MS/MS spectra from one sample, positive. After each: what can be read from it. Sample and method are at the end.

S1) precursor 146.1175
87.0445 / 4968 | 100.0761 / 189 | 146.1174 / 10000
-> Fragments with one fitting formula: 87.0445 C4H7O2+. No confident formula. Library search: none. Observed at 0.5 min.

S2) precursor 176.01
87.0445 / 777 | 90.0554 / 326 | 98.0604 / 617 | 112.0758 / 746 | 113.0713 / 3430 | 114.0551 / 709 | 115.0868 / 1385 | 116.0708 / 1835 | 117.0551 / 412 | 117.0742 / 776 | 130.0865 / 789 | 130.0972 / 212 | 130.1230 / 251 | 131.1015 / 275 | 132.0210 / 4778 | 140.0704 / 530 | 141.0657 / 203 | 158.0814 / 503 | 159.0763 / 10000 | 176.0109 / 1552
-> Fragments with one fitting formula: 87.0445 C4H7O2+. No confident formula. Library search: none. Observed at 0.5 min.

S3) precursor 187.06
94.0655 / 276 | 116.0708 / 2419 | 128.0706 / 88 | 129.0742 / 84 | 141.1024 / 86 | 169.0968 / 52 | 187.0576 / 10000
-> Fragments with one fitting formula: 94.0655 C6H8N+. No confident formula. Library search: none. Observed at 0.5 min.

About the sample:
Organism: Homo sapiens
MS platform: Q Exactive
Study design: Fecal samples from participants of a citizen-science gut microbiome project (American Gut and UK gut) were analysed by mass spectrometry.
Method: Q Exactive
Material: feces
Study: AMG SeedGrant
